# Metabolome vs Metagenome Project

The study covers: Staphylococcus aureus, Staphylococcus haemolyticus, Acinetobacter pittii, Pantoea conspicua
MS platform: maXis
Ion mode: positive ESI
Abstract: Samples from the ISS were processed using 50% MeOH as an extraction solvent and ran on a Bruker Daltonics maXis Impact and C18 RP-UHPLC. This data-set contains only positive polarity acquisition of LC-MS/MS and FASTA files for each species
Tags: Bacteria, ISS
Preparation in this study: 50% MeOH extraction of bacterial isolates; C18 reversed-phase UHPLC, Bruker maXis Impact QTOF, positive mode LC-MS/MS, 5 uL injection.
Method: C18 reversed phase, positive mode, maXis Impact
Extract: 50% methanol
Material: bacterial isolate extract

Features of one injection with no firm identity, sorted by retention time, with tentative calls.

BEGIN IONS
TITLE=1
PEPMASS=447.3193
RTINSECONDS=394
150.0884 3 C7H13NNaO+
151.0844 2 C6H12N2NaO+
152.0850 1
193.0947 2 C8H14N2NaO2+
194.0792 11 C8H13NNaO3+
195.0811 1
211.1056 4 C8H16N2NaO3+
212.1082 1
445.3032 1
447.3199 100 C24H44N2NaO4+ (precursor)
END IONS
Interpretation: Ion C24H44N2NaO4+, likely [M+Na]+ of C24H44N2O4; structure open.

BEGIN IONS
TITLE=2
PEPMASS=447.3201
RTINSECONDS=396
94.0648 1 C6H8N+
150.0902 3 C9H12NO+
151.0846 1 C6H12N2NaO+
174.1015 1
191.9959 1
193.0953 3 C8H14N2NaO2+
193.9978 1
194.0794 13 C8H13NNaO3+
195.0823 2
195.1208 1
210.8989 1
211.1059 4 C8H16N2NaO3+
263.9182 1
306.0169 1
326.1726 1
331.1677 1
445.3071 1
447.3199 100 C24H44N2NaO4+ (precursor)
END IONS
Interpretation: Ion C24H44N2NaO4+, likely [M+Na]+ of C24H44N2O4; structure open. Class: Carboxylic acids and derivatives.

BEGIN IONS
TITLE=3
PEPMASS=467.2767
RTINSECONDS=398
98.9817 14
109.1006 17 C8H13+
123.1149 15
125.1392 11
137.1311 14
139.0758 11 C8H11O2+
142.1331 11
155.0105 75 C3H8O5P+
239.2317 18
283.1574 13
299.2584 100 C18H35O3+
312.1535 12
313.2742 47 C19H37O3+
314.2744 16
325.2710 15
327.2858 17
391.2647 17
409.2812 17
END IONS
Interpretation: A weak lead: PA 19:0, C22H43O8P, [M+H]+.

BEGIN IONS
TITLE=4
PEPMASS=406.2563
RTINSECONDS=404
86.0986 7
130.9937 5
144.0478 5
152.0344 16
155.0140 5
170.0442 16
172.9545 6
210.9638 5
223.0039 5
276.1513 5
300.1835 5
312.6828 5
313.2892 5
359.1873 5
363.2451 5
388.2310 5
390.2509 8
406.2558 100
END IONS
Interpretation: Tentative composition C21H37NNaO5+. This ion alone may not settle the call.

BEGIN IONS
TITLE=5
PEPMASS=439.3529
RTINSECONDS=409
112.0756 100 C6H10NO+
113.0776 7
126.0917 7 C7H12NO+
129.1019 11 C6H13N2O+
130.0856 10 C6H12NO2+
154.0875 7
171.1140 3
172.0968 25 C8H14NO3+
173.0997 2
189.1235 55 C8H17N2O3+
190.1262 6
211.1430 2
380.3153 6 C23H42NO3+ loss of C2H5NO
421.3488 4
436.3226 3
END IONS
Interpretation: Ion C25H47N2O4+, likely [M+H]+ of C25H46N2O4; structure open.

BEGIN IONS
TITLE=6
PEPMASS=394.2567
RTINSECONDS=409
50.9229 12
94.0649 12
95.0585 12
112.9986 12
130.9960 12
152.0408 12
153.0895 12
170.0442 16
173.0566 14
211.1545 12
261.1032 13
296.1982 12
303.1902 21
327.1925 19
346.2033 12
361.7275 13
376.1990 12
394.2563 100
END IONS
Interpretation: The ion is C20H37NNaO5+. This ion alone may not settle the call.

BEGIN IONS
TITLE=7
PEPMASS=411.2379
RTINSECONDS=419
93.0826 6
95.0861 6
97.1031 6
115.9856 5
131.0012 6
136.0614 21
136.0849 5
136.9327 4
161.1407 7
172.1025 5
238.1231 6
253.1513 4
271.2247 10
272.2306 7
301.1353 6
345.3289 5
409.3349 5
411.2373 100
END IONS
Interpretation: Small ions: 95.0861 C7H11+.

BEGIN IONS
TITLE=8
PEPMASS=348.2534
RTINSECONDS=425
103.0554 11
109.1007 2
120.0811 100 C8H10N+
121.0840 5
123.1181 2
131.0474 3
148.0789 2
150.0576 3
166.0868 13 C9H12NO2+
167.0909 3
183.1772 2
END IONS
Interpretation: The ion is C21H34NO3+. A better scan would help confirm this.
